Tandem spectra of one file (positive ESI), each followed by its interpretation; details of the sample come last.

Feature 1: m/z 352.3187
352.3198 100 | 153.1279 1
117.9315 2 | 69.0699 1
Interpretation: Ion formula C20H43NNaO2+; adduct and structure open. This ion alone may not settle the call. Estimated probability 0.98. tR 10.1 min. Energy setting: 35.
Fragment ions: 352.3198 C20H43NNaO2+ precursor | 153.1279 C10H17O+ (C10H26NNaO lost) | 69.0699 C5H9+

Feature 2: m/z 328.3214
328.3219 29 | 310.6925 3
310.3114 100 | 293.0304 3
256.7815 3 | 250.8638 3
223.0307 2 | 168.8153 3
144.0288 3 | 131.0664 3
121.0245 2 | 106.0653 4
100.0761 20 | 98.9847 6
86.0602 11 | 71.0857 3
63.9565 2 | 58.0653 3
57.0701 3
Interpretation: Ion C20H42NO2+, likely [M+H]+ of C20H41NO2; structure open. Estimated probability 0.85. tR 10.1 min. Energy setting: 35.
Fragment ions: 328.3219 C20H42NO2+ precursor | 310.3114 C20H40NO+ (H2O lost) | 100.0761 C5H10NO+ | 86.0602 C4H8NO+

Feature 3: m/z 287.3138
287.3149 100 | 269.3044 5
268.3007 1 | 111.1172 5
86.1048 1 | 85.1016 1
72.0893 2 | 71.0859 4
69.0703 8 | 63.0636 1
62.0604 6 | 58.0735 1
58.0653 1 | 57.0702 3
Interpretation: Ion formula C18H40NO+; adduct and structure open. What was isolated is the M+1 isotope of that ion. Estimated probability 0.96. tR 10.1 min. Energy setting: 35.

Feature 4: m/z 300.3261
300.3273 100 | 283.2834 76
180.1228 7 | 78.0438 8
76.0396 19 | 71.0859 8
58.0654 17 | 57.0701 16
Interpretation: Ion formula C19H42NO+; adduct and structure open. This scan alone may not settle the call. tR 10.2 min. Energy setting: 35.

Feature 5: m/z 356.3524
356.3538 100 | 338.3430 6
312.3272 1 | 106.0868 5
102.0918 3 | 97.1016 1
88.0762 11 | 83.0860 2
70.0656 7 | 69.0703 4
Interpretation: Likely n-oleyldiethanolamine, CCCCCCCCC=CCCCCCCCCN(CCO)CCO or a close isomer (C22H45NO2, [M+H]+). Estimated probability 0.72. tR 10.2 min. Energy setting: 35.
Fragment ions: 356.3538 C22H46NO2+ precursor | 338.3430 C22H44NO+ (H2O lost) | 312.3272 C20H42NO+ (C2H4O lost) | 106.0868 C4H12NO2+ | 102.0918 C5H12NO+ | 97.1016 C7H13+ | 88.0762 C4H10NO+ | 83.0860 C6H11+ | 70.0656 C4H8N+ | 69.0703 C5H9+
Chance of each structure for C22H45NO2 [M+H]+: n-oleyldiethanolamine, CCCCCCCCC=CCCCCCCCCN(CCO)CCO, p=0.72 | other, p=0.28

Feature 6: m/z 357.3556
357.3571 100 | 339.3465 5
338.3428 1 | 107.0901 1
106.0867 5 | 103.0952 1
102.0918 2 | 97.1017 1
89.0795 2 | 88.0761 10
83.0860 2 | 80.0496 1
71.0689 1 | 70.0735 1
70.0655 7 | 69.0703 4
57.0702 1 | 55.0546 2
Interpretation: Tentatively n-oleyldiethanolamine, CCCCCCCCC=CCCCCCCCCN(CCO)CCO or a related isomer (C22H45NO2, [M+H]+). What was isolated is the M+1 isotope of that ion. Estimated probability 0.67. tR 10.2 min. Energy setting: 35.

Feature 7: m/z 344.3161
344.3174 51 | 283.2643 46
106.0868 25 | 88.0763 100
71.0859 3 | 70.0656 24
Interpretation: Tentatively N,N-bis(2-hydroxyethyl)hexadecanamide, CCCCCCCCCCCCCCCC(=O)N(CCO)CCO or a related isomer (C20H41NO3, [M+H]+). Estimated probability 0.66. tR 10.2 min. Energy setting: 35.
Fragment ions: 344.3174 C20H42NO3+ precursor | 283.2643 C18H35O2+ (C2H7NO lost) | 106.0868 C4H12NO2+ | 88.0763 C4H10NO+ | 70.0656 C4H8N+
Chance of each structure for C20H41NO3 [M+H]+: N,N-bis(2-hydroxyethyl)hexadecanamide, CCCCCCCCCCCCCCCC(=O)N(CCO)CCO, p=0.66 | 2-(2-hydroxyethylamino)ethyl hexadecanoate, CCCCCCCCCCCCCCCC(=O)OCCNCCO (in silico), p=0.04 | other, p=0.30

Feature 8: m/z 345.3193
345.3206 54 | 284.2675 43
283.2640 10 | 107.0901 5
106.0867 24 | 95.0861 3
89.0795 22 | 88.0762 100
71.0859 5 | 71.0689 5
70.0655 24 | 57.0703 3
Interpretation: Tentatively N,N-bis(2-hydroxyethyl)hexadecanamide, CCCCCCCCCCCCCCCC(=O)N(CCO)CCO or a related isomer (C20H41NO3, [M+H]+). What was isolated is the M+1 isotope of that ion. Estimated probability 0.60. tR 10.2 min. Energy setting: 35.

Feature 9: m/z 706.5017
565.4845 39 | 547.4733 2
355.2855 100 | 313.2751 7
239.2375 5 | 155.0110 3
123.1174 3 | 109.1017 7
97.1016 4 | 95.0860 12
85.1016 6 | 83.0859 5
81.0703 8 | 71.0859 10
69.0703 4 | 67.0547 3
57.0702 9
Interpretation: Ion formula probably C37H73NO9P+. Estimated probability 0.74. tR 10.3 min. Energy setting: 35.
Fragment ions: 565.4845 C35H65O5+ (C2H8NO4P lost) | 355.2855 C21H39O4+ | 313.2751 C19H37O3+ | 239.2375 C16H31O+ | 109.1017 C8H13+ | 97.1016 C7H13+ | 95.0860 C7H11+ | 85.1016 C6H13+ | 83.0859 C6H11+ | 81.0703 C6H9+ | 71.0859 C5H11+ | 69.0703 C5H9+ | 57.0702 C4H9+

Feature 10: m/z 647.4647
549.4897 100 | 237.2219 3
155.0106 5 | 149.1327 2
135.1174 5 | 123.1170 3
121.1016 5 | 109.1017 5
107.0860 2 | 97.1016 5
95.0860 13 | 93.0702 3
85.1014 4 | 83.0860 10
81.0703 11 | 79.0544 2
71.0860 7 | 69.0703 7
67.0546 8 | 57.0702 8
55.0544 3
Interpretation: Ion C35H68O8P+, likely [M+H]+ of C35H67O8P; structure open. Likely class: Glycerophospholipids. Estimated probability 0.97. tR 10.4 min. Energy setting: 35.
Fragment ions: 549.4897 C35H65O4+ (H3PO4 lost) | 155.0106 C3H8O5P+ | 135.1174 C10H15+ | 121.1016 C9H13+ | 109.1017 C8H13+ | 97.1016 C7H13+ | 95.0860 C7H11+ | 85.1014 C6H13+ | 83.0860 C6H11+ | 81.0703 C6H9+ | 71.0860 C5H11+ | 69.0703 C5H9+ | 67.0546 C5H7+ | 57.0702 C4H9+

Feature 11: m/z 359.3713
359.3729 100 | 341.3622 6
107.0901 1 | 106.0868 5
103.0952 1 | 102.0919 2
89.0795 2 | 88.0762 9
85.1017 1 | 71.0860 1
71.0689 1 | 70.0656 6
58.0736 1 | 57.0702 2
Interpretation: Ion formula C22H48NO2+; adduct and structure open. What was isolated is the M+1 isotope of that ion. Estimated probability 0.98. tR 10.4 min. Energy setting: 35.

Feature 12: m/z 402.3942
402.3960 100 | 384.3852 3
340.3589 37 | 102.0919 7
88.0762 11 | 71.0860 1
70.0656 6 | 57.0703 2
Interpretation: Tentatively 2-[2-(2-hydroxyethoxy)ethyl-octadecylamino]ethanol, CCCCCCCCCCCCCCCCCCN(CCO)CCOCCO or a related isomer (C24H51NO3, [M+H]+). Estimated probability 0.64. tR 10.4 min. Energy setting: 35.
Fragment ions: 402.3960 C24H52NO3+ precursor | 384.3852 C24H50NO2+ (H2O lost) | 340.3589 C22H46NO+ (C2H6O2 lost) | 102.0919 C5H12NO+ | 88.0762 C4H10NO+ | 70.0656 C4H8N+ | 57.0703 C4H9+
Chance of each structure for C24H51NO3 [M+H]+: 2-[2-(2-hydroxyethoxy)ethyl-octadecylamino]ethanol, CCCCCCCCCCCCCCCCCCN(CCO)CCOCCO, p=0.64 | other, p=0.36

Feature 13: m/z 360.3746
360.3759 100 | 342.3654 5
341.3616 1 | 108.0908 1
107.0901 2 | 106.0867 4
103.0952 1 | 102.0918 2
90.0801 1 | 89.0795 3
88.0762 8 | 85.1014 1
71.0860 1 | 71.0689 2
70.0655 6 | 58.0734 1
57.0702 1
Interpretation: Ion formula probably C22H48NO2+. What was isolated is the M+2 isotope of that ion. Estimated probability 0.65. tR 10.4 min. Energy setting: 35.

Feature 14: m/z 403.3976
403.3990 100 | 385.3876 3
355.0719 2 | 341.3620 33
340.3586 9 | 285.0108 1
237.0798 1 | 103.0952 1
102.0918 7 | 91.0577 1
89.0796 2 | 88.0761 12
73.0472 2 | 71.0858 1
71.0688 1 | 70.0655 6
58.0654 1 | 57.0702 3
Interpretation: Ion formula C24H52NO3+; adduct and structure open. Likely class: Organonitrogen compounds. What was isolated is the M+1 isotope of that ion. Estimated probability 0.98. tR 10.4 min. Energy setting: 35.

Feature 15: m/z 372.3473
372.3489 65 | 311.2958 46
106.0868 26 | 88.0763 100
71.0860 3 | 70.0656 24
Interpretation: Ion C22H46NO3+, likely [M+H]+ of C22H45NO3; structure open. Estimated probability 0.90. tR 10.6 min. Energy setting: 35.
Fragment ions: 372.3489 C22H46NO3+ precursor | 311.2958 C20H39O2+ (C2H7NO lost) | 106.0868 C4H12NO2+ | 88.0763 C4H10NO+ | 70.0656 C4H8N+
Chance of each structure for C22H45NO3 [M+H]+: N,N-bis(2-hydroxyethyl)octadecanamide, CCCCCCCCCCCCCCCCCC(=O)N(CCO)CCO, p=0.30 | 2-(2-hydroxyethylamino)ethyl octadecanoate, CCCCCCCCCCCCCCCCCC(=O)OCCNCCO, p=0.07 | other, p=0.63

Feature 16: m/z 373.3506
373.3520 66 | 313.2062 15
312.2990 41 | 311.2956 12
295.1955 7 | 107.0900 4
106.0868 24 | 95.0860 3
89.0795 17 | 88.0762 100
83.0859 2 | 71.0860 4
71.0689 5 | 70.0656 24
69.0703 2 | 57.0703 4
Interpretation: Ion C22H46NO3+, likely [M+H]+ of C22H45NO3; structure open. What was isolated is the M+1 isotope of that ion. Estimated probability 0.77. tR 10.6 min. Energy setting: 35.

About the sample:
Species: Vibrio cholerae
Instrument: Thermo Fusion Orbitrap
Run details: strain: N16961 background; method: rp pos; material: bacterial cells; sample source: Bacterial origin; factor: mutanat
Dataset: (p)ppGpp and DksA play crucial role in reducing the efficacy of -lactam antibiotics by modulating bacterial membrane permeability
